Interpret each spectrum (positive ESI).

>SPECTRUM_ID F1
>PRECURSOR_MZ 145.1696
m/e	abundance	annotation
100.1119	100	C6H14N+ loss of C2H7N
121.9660	35
62.9291	13
72.0807	8	C4H10N+ loss of C4H11N
55.0544	6	C4H7+ loss of C4H14N2
Result: Ion formula probably C8H21N2+. Likely class: Organonitrogen compounds. Estimated probability 0.71. Eluted at 9.1 min.
Structure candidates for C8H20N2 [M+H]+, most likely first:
  1-N,1-N,3-N,3-N-tetramethylbutane-1,3-diamine, CC(CCN(C)C)N(C)C 0.10
  N',N'-dimethylhexane-1,6-diamine, CN(C)CCCCCCN 0.07
  N,N'-diethylbutane-1,4-diamine, CCNCCCCNCC 0.04
  none of these 0.79

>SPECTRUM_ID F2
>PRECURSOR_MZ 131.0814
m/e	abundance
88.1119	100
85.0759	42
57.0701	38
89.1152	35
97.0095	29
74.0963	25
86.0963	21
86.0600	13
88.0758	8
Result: Ion formula probably C5H11N2O2+. Eluted at 9.1 min.

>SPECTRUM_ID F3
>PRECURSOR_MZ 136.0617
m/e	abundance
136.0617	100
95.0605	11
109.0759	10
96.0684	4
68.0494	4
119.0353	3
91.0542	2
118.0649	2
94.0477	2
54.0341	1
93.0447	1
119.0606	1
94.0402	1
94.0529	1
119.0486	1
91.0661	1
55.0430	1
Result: The ion is C5H6N5+. Eluted at 9.4 min.

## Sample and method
Organism: Mus musculus
Acquired on: Q Exactive
Genotype: Baat knockout
Material: kidney
Extract: 70% methanol
Project: BAAT knockout mouse metabolome
